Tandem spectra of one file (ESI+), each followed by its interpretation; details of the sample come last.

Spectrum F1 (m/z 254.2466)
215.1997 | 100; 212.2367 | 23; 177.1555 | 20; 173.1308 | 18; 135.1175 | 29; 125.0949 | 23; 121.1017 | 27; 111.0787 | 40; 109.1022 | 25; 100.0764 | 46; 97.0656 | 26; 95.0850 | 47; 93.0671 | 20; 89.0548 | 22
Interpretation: Precursor loses C2H2O to 212.2367. Small ions: 100.0764 C5H10NO+, 95.0850 C7H11+. RT 435 s.

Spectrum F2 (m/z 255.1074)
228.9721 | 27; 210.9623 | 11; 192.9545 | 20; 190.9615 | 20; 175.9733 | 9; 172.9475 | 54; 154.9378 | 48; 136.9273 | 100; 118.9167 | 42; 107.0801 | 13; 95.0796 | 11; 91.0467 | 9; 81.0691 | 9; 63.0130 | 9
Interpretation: No annotation. RT 372 s.

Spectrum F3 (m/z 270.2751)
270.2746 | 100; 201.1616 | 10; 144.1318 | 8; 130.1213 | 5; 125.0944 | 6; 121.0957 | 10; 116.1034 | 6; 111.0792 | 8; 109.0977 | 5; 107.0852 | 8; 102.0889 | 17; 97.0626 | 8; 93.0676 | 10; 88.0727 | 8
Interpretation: Not annotated. RT 485 s.

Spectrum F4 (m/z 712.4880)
712.4883 | 23 C37H72NNaO8P+ (precursor); 670.4426 | 9 C34H66NNaO8P+ loss of C3H6; 669.4434 | 14 C35H67NaO8P+ loss of C2H5N; 576.5132 | 10 C33H71NO4P+; 575.5026 | 100; 571.4713 | 36; 550.4882 | 20; 549.4840 | 41; 431.2133 | 10; 237.2189 | 10 C14H30NaO+; 164.0092 | 59; 135.1176 | 12 C10H15+; 121.1019 | 10 C9H13+; 120.9658 | 31
Interpretation: Ion C37H72NNaO8P+, likely [M+Na]+ of C37H72NO8P; structure open. RT 523 s.

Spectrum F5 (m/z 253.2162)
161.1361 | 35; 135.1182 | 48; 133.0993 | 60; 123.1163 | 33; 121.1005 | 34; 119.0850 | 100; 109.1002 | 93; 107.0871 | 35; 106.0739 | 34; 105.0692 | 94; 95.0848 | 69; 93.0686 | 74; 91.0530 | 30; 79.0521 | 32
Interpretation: Composition C16H29O2+; not identified further. RT 452 s.

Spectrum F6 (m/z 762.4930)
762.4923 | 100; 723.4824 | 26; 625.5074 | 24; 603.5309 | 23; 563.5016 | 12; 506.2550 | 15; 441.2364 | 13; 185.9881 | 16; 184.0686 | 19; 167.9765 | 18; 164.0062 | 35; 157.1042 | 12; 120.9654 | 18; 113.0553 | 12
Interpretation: Unknown. RT 567 s.

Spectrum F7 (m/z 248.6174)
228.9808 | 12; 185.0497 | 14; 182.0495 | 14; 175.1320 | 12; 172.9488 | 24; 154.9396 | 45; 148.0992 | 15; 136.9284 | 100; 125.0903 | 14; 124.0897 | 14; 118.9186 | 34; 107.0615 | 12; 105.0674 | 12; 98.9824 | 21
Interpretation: No annotation. RT 370 s.

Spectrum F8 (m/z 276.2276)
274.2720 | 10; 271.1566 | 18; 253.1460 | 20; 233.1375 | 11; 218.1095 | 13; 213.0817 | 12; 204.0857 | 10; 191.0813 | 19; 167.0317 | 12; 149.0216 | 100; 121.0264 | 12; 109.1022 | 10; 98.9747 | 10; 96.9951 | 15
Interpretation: Unknown. RT 436 s.

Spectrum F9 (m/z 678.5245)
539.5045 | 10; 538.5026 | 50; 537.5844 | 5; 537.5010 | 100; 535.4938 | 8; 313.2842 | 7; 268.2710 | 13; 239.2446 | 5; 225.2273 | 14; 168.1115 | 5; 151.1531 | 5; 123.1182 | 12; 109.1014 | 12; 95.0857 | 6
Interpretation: Small ions: 109.1014 C8H13+, 95.0857 C7H11+. RT 537 s.

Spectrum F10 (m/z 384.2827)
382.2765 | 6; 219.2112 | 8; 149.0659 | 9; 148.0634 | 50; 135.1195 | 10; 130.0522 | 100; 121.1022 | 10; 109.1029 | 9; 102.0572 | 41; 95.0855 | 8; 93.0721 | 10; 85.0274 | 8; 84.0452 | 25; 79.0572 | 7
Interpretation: Small ions: 95.0855 C7H11+, 84.0452 C4H6NO+. Often a marker: 84.0452 (glutamate or glutamine fragment); isomers are possible. RT 405 s.

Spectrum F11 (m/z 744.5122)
741.4846 | 7; 605.5087 | 11; 604.5032 | 55 C34H71NO5P+; 603.5012 | 100 C38H67O5+; 600.4717 | 6 C34H67NO5P+; 578.4872 | 6; 339.2703 | 7; 308.2777 | 11; 265.2382 | 17; 163.9993 | 14; 163.1403 | 6; 135.1087 | 7; 120.9587 | 12; 95.0800 | 9
Interpretation: Ion formula probably C40H75NO9P+. This scan alone may not settle the call. RT 568 s.

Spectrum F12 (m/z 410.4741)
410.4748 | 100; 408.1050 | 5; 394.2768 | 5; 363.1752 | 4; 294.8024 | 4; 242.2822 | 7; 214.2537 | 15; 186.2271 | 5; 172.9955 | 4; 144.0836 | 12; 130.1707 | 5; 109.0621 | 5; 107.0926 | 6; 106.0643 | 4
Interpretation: Small ions: 106.0643 C7H8N+. RT 530 s.

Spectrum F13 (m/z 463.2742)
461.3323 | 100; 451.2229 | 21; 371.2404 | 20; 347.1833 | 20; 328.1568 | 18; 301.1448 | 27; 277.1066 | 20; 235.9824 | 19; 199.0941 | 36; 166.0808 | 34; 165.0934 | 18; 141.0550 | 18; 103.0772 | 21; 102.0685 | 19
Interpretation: Small ions: 141.0550 C7H9O3+. RT 425 s.

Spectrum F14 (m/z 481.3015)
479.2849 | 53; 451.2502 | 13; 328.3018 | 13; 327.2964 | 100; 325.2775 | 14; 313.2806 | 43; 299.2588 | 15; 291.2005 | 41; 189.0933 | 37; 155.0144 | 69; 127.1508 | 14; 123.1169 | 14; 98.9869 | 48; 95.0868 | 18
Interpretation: Small ions: 123.1169 C9H15+. RT 412 s.

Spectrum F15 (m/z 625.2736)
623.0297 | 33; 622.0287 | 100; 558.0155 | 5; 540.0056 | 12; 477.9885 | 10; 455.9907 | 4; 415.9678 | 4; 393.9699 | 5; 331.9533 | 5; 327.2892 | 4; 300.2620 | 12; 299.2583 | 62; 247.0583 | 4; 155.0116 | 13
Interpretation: Ion C24H51O14P2+, likely [M+H]+ of C24H50O14P2; structure open. Much of the strong signal is not assigned to this ion. RT 388 s.

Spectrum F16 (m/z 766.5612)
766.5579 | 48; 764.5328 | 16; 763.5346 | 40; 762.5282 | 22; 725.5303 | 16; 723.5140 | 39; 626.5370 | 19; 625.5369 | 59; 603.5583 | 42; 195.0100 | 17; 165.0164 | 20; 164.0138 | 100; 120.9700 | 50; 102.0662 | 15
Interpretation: Not annotated. RT 563 s.

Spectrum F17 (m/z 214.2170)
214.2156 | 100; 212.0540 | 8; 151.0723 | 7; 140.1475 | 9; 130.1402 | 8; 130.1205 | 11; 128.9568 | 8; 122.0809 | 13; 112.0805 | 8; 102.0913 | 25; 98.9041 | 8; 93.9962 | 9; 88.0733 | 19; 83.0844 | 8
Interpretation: Ion formula probably C13H28NO+. RT 394 s.

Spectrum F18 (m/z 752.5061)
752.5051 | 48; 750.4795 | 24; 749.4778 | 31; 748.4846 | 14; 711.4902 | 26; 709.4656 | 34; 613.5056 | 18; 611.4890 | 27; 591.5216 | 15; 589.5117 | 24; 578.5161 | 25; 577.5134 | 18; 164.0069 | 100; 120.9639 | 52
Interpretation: Precursor loses C2H8NO4P to 611.4890. RT 536 s.

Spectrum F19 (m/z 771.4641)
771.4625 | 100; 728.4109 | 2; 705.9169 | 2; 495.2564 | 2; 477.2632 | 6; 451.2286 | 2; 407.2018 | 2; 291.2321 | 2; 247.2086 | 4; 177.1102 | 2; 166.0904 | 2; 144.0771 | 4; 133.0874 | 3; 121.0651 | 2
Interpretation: Small ions: 121.0651 C8H9O+. RT 417 s.

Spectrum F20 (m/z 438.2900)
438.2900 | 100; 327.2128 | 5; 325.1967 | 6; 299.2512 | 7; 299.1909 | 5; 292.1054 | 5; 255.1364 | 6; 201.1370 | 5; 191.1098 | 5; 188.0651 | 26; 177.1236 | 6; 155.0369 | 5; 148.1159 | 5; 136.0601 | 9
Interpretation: No confident match or formula. RT 485 s.

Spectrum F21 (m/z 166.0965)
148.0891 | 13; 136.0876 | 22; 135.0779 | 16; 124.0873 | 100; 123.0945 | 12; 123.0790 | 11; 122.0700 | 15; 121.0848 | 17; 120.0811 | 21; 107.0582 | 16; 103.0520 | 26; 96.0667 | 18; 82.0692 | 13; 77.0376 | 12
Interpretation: Ion formula probably C8H12N3O+. The call may need more than this one scan. RT 841 s.

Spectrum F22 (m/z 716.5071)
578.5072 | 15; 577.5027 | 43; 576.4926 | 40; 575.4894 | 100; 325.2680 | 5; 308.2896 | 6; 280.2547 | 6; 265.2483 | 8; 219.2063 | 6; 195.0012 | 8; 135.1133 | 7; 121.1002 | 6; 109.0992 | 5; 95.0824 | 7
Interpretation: Precursor loses C2H8NO4P to 575.4894. Small ions: 121.1002 C9H13+. RT 515 s.

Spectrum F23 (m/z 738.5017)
738.5058 | 60 C39H74NNaO8P+ (precursor); 736.4703 | 24; 735.4740 | 35; 695.4626 | 45 C37H69NaO8P+ loss of C2H5N; 599.4998 | 25 C37H68NaO4+; 598.4894 | 28; 597.4844 | 61 C37H66NaO4+; 577.5107 | 22; 576.5039 | 25; 575.5027 | 41; 549.4994 | 21; 164.0087 | 100 C2H8NNaO4P+; 120.9666 | 43; 95.0858 | 20 C7H11+
Interpretation: Tentatively the lipid PE 34:2 (C39H74NO8P, [M+Na]+). RT 508 s.

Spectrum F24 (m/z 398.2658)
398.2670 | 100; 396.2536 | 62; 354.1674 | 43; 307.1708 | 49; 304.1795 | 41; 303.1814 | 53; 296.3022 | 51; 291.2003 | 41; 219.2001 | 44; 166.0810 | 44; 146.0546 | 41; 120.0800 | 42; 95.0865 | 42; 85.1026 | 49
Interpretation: Composition C23H37NNaO3+; not identified further. Another ion of the same compound would help confirm this. RT 465 s.

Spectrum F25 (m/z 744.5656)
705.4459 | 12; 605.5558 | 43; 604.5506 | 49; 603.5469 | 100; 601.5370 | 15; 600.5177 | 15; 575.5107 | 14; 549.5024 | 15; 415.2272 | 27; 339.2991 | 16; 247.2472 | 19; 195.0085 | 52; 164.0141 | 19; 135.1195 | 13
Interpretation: Precursor loses C2H8NO4P to 603.5469. RT 533 s.

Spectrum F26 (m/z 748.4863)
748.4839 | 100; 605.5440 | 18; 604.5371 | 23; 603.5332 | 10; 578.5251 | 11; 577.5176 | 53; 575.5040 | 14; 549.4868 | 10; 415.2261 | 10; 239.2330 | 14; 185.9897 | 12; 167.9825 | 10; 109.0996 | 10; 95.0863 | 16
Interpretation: Small ions: 95.0863 C7H11+. RT 524 s.

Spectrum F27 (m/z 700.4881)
700.4877 | 15 C36H72NNaO8P+ (precursor); 657.4449 | 17 C34H67NaO8P+ loss of C2H5N; 563.5019 | 100 C34H68NaO4+; 561.4866 | 8 C34H66NaO4+; 560.4731 | 7; 559.4681 | 23 C34H64NaO4+; 539.4933 | 9; 538.4918 | 8; 537.4866 | 29; 327.2990 | 8; 265.2560 | 8; 164.0092 | 46; 120.9651 | 24; 95.0837 | 8
Interpretation: Probably PE 31:0, C36H72NO8P, as [M+Na]+. RT 507 s.

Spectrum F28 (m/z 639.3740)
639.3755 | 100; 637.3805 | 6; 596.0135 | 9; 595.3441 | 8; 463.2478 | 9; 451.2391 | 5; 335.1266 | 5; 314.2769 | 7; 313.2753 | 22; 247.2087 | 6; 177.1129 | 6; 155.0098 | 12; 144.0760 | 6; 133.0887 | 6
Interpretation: Small ions: 144.0760 C5H10N3O2+. RT 415 s.

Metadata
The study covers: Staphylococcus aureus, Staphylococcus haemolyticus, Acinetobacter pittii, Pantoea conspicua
Mass spectrometer: maXis
Preparation in this study: 50% MeOH extraction of bacterial isolates; C18 reversed-phase UHPLC, Bruker maXis Impact QTOF, positive mode LC-MS/MS, 5 uL injection.
Study design: Bacterial isolates from the International Space Station were extracted with 50% methanol and profiled by C18 LC-MS/MS in positive mode. The study pairs metabolomic data with metagenomes of each isolate. Runs include isolate samples, solvent and resuspension buffer blanks.
Sample metadata: method: C18 reversed phase, positive mode, maXis Impact; extract: 50% methanol; material: bacterial isolate extract
Data set: Metabolome vs Metagenome Project
